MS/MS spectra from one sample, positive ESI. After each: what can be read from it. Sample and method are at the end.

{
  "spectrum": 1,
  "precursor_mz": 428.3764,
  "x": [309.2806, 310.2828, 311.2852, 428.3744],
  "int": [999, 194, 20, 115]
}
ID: Ion formula probably C25H50NO4+. RT = 8.3 min.
Ranked candidates for C25H50NO4 [M]+: CCCCCCCCC=CCCCCCCCC(=O)OCC[N+](C)(CCO)CCO (39%); not listed (61%)
Peaks: 309.2806 = C20H37O2+; 428.3744 = C25H50NO4+ precursor

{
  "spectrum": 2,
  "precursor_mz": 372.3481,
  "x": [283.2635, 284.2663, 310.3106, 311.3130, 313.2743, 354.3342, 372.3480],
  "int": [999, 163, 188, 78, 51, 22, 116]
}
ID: Likely formula C22H45NO3 ([M+H]+, ion C22H46NO3+). RT = 8.3 min.
Ranked candidates for C22H46NO3 [M]+: 2-hexadecanoyloxyethyl-(2-hydroxyethyl)-dimethylazanium, CCCCCCCCCCCCCCCC(=O)OCC[N+](C)(C)CCO (11%); not listed (89%)
Peaks: 283.2635 = C18H35O2+ (loss of C4H11NO); 310.3106 = C20H40NO+ (loss of C2H6O2); 313.2743 = C19H37O3+ (loss of C3H9N); 372.3480 = C22H46NO3+ precursor

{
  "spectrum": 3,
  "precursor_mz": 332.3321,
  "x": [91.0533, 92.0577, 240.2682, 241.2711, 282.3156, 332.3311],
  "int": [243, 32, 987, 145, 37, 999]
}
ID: Tentatively Benzyl-dimethyl-tetradecylammonium, CCCCCCCCCCCCCC[N+](C)(C)Cc1ccccc1 or a related isomer (C23H42N, [M]+). RT = 8.4 min.
Ranked candidates: Benzyl-dimethyl-tetradecylammonium, CCCCCCCCCCCCCC[N+](C)(C)Cc1ccccc1 as [M]+ (36%); N-benzylhexadecan-1-amine, CCCCCCCCCCCCCCCCNCc1ccccc1 as [M+H]+ (3%); not listed (61%)
Peaks: 91.0533 = C7H7+; 240.2682 = C16H34N+ (loss of C7H8); 332.3311 = C23H42N+ precursor

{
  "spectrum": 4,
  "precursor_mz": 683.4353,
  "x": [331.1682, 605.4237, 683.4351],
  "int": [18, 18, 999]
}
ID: [M+H]+ of C37H62O11, probably Dereplicator Identification - 26-deoxylaidlomycin, CCC(=O)OC(C(C)C(=O)O)C(C)C1OC2(CCC(C)(C3CCC(C)(C4OC(C5OC(C)(O)C(C)CC5C)CC4C)O3)O2)CC(O)C1C. This scan alone may not settle the call. RT = 8.4 min.
Ranked candidates for C37H62O11 [M+H]+: Dereplicator Identification - 26-deoxylaidlomycin, CCC(=O)OC(C(C)C(=O)O)C(C)C1OC2(CCC(C)(C3CCC(C)(C4OC(C5OC(C)(O)C(C)CC5C)CC4C)O3)O2)CC(O)C1C (75%); not listed (25%)
Peaks: 331.1682 = C23H23O2+; 683.4351 = C37H63O11+ precursor

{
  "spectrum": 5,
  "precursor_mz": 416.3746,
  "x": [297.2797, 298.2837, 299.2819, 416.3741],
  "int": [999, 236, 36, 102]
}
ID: Ion formula probably C24H50NO4+. RT = 8.4 min.
Ranked candidates for C24H50NO4 [M]+: CCCCCCCCCCCCCCCCC(=O)OCC[N+](C)(CCO)CCO (in silico) (11%); not listed (89%)
Peaks: 297.2797 = C19H37O2+; 416.3741 = C24H50NO4+ precursor

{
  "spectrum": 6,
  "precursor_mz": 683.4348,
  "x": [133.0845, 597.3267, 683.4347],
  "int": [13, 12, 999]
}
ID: [M+H]+ of C37H62O11, probably Dereplicator Identification - 26-deoxylaidlomycin, CCC(=O)OC(C(C)C(=O)O)C(C)C1OC2(CCC(C)(C3CCC(C)(C4OC(C5OC(C)(O)C(C)CC5C)CC4C)O3)O2)CC(O)C1C. This scan alone may not settle the call. RT = 8.4 min.
Ranked candidates for C37H62O11 [M+H]+: Dereplicator Identification - 26-deoxylaidlomycin, CCC(=O)OC(C(C)C(=O)O)C(C)C1OC2(CCC(C)(C3CCC(C)(C4OC(C5OC(C)(O)C(C)CC5C)CC4C)O3)O2)CC(O)C1C (75%); not listed (25%)
Peaks: 597.3267 = C31H49O11+ (loss of C6H14); 683.4347 = C37H63O11+ precursor

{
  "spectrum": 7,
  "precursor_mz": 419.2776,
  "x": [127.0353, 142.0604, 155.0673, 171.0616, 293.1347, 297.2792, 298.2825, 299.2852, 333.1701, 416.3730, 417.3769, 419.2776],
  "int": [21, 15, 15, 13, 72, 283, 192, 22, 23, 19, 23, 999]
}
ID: Ion formula probably C23H40NaO5+. This ion alone may not settle the call. RT = 8.5 min.
Peaks: 127.0353 = C4H8NaO3+; 155.0673 = C6H12NaO3+; 171.0616 = C6H12NaO4+; 293.1347 = C14H22NaO5+; 297.2792 = C19H37O2+; 333.1701 = C17H26NaO5+ (loss of C6H14); 419.2776 = C23H40NaO5+ precursor

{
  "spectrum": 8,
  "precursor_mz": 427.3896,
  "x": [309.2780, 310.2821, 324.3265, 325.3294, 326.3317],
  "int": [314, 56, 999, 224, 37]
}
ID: Tentatively carboxymethyl-dimethyl-[3-(octadecanoylamino)propyl]azanium, CCCCCCCCCCCCCCCCCC(=O)NCCC[N+](C)(C)CC(=O)[O-] or a related isomer (C25H50N2O3, [M+H]+). RT = 8.6 min.
Ranked candidates for C25H50N2O3 [M+H]+: carboxymethyl-dimethyl-[3-(octadecanoylamino)propyl]azanium, CCCCCCCCCCCCCCCCCC(=O)NCCC[N+](C)(C)CC(=O)[O-] (67%); CC(C)CCCCCCCCCCCCCCC(=O)NCCC[N+](C)(C)CC(=O)[O-] (6%); not listed (27%)
Peaks: 309.2780 = C20H37O2+; 324.3265 = C21H42NO+

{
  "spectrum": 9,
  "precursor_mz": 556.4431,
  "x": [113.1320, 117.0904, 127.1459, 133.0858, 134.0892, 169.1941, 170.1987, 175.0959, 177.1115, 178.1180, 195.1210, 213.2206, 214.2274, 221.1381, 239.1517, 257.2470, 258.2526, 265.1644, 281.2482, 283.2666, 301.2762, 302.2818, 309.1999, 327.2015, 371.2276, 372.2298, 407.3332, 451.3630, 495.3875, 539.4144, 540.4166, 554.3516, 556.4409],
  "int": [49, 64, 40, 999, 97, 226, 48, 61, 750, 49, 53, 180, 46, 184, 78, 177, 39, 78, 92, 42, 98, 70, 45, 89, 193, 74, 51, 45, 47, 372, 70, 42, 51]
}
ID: Tentatively Octaethylene glycol monododecyl ether, CCCCCCCCCCCCOCCOCCOCCOCCOCCOCCOCCOCCO or a related isomer (C28H58O9, [M+NH4]+). Likely class: Organooxygen compounds. RT = 8.7 min.
Ranked candidates for C28H58O9 [M+NH4]+: Octaethylene glycol monododecyl ether, CCCCCCCCCCCCOCCOCCOCCOCCOCCOCCOCCOCCO (60%); not listed (40%)
Peaks: 113.1320 = C8H17+; 117.0904 = C6H13O2+; 133.0858 = C6H13O3+; 169.1941 = C12H25+; 175.0959 = C8H15O4+; 195.1210 = C8H19O5+; 213.2206 = C14H29O+; 221.1381 = C10H21O5+; 257.2470 = C16H33O2+; 265.1644 = C12H25O6+; 281.2482 = C18H33O2+; 302.2818 = C21H36N+; 327.2015 = C14H31O8+; 371.2276 = C16H35O9+; 407.3332 = C22H47O6+; 451.3630 = C24H51O7+; 495.3875 = C26H55O8+ (loss of C2H7NO); 539.4144 = C28H59O9+ (loss of NH3); 556.4409 = C28H62NO9+ precursor

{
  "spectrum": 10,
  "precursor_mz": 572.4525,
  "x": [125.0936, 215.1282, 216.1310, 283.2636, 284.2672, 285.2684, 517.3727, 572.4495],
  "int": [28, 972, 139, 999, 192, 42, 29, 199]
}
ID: Ion formula probably C32H62NO7+. RT = 8.7 min.
Ranked candidates for C32H62NO7 [M]+: CCCCCCCCCCCCCCCC(=O)OCC[N+](C)(CCO)CCOC(=O)CCCCCCCC(=O)O (in silico) (14%); not listed (86%)
Peaks: 215.1282 = C11H19O4+; 283.2636 = C18H35O2+; 572.4495 = C32H62NO7+ precursor

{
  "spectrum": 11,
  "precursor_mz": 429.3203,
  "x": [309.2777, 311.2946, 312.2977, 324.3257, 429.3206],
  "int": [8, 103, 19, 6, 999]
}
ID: Ion formula probably C24H45O6+. RT = 8.8 min.
Ranked candidates for C24H44O6 [M+H]+: 4-(2-octadecanoyloxyethoxy)-4-oxobutanoic acid, CCCCCCCCCCCCCCCCCC(=O)OCCOC(=O)CCC(=O)O (48%); not listed (52%)
Peaks: 309.2777 = C20H37O2+; 311.2946 = C20H39O2+; 429.3206 = C24H45O6+ precursor

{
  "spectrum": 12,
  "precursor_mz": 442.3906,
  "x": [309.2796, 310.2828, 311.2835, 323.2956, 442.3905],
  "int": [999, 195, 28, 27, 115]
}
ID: Ion formula probably C26H52NO4+. This scan alone may not settle the call. RT = 8.8 min.
Peaks: 309.2796 = C20H37O2+; 442.3905 = C26H52NO4+ precursor

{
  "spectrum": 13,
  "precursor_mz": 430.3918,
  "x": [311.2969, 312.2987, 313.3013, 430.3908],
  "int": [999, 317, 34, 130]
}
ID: Tentatively bis(2-hydroxyethyl)-methyl-(2-octadecanoyloxyethyl)azanium, CCCCCCCCCCCCCCCCCC(=O)OCC[N+](C)(CCO)CCO or a related isomer (C25H52NO4, [M]+). RT = 8.8 min.
Ranked candidates: bis(2-hydroxyethyl)-methyl-(2-octadecanoyloxyethyl)azanium, CCCCCCCCCCCCCCCCCC(=O)OCC[N+](C)(CCO)CCO as [M]+ (62%); 2-(2-prop-2-enoxyethoxy)ethyl octadecanoate, C=CCOCCOCCOC(=O)CCCCCCCCCCCCCCCCC as [M+NH4]+ (4%); 2-[2-[2-(methylamino)ethoxy]ethoxy]ethyl octadecanoate, CCCCCCCCCCCCCCCCCC(=O)OCCOCCOCCNC as [M+H]+ (3%); not listed (31%)
Peaks: 311.2969 = C20H39O2+; 430.3908 = C25H52NO4+ precursor

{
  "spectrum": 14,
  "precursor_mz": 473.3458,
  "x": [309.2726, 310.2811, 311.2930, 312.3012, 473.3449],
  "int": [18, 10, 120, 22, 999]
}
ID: Likely formula C24H50O7 ([M+Na]+, ion C24H50NaO7+). Likely class: Organooxygen compounds. This ion alone may not settle the call. RT = 8.8 min.
Peaks: 309.2726 = C18H38NaO2+; 311.2930 = C20H39O2+; 473.3449 = C24H50NaO7+ precursor

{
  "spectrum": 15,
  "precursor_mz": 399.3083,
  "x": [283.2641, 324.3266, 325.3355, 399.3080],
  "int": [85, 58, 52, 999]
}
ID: Composition C21H44NaO5+; not identified further. This ion alone may not settle the call. RT = 9.0 min

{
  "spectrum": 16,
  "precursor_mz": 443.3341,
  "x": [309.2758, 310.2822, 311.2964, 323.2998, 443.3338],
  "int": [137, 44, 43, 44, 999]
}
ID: Likely formula C23H48O6 ([M+Na]+, ion C23H48NaO6+). Likely class: Organooxygen compounds. This ion alone may not settle the call. RT = 9.0 min.
Peaks: 311.2964 = C20H39O2+; 443.3338 = C23H48NaO6+ precursor

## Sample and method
Source given for the study: Homo sapiens
Mass spectrometer: maXis
Material: child mattress dust
Health: no asthma
Data set: Mattress Dust
Repository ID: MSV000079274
